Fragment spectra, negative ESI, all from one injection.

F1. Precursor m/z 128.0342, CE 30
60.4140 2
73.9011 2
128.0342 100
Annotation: Best ion formula, uncertain: C5H6NO3-. A better scan would help confirm this. Retention time: 161 s.

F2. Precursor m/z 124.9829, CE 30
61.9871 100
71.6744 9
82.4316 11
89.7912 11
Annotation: Likely inorganic or metal-containing ion. A better scan would help confirm this. Retention time: 168 s.

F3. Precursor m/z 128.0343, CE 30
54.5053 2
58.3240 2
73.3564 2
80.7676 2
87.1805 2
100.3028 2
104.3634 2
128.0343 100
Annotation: Best ion formula, uncertain: C5H6NO3-. A better scan would help confirm this. Retention time: 168 s.

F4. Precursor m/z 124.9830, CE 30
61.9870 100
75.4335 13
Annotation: Likely inorganic or metal-containing ion. A better scan would help confirm this. Retention time: 161 s.

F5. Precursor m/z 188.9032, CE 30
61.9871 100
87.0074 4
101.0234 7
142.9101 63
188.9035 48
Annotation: Likely inorganic or metal-containing ion. Retention time: 164 s.

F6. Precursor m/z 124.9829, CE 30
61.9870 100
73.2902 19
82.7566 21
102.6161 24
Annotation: Likely inorganic or metal-containing ion. A better scan would help confirm this. Retention time: 171 s.

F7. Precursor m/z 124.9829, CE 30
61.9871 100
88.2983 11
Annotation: Likely inorganic or metal-containing ion. A better scan would help confirm this. Retention time: 153 s.

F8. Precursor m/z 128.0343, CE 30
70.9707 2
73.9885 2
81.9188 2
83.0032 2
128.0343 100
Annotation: Best ion formula, uncertain: C5H6NO3-. A better scan would help confirm this. Retention time: 157 s.

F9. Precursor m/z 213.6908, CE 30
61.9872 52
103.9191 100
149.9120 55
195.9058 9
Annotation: Likely inorganic or metal-containing ion. Retention time: 143 s.

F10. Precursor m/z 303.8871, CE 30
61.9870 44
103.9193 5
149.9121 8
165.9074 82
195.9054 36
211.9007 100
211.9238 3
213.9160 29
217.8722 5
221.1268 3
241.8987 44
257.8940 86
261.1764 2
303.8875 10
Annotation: Likely inorganic or metal-containing ion. Retention time: 163 s.

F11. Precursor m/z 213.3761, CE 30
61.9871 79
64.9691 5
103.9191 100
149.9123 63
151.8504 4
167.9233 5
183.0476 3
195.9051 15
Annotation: Likely inorganic or metal-containing ion. Retention time: 170 s.

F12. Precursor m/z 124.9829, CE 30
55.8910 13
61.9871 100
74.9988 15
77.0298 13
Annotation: Likely inorganic or metal-containing ion. Retention time: 164 s.

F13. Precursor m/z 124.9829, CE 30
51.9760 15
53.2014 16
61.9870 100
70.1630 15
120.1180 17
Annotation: Likely inorganic or metal-containing ion. A better scan would help confirm this. Retention time: 157 s.

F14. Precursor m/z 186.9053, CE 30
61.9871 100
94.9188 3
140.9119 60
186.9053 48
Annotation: Likely inorganic or metal-containing ion. Retention time: 170 s.

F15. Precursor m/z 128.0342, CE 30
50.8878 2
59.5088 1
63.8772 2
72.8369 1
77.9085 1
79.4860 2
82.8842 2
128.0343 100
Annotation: Best ion formula, uncertain: C5H6NO3-. A better scan would help confirm this. Retention time: 154 s.

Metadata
Source: Arabidopsis thaliana
Instrument: Thermo Q Exactive HF hybrid Orbitrap
Method: HILIC amide, negative mode
Material: plant tissue
Study: Arabidopsis Nit1 knockout metabolomics
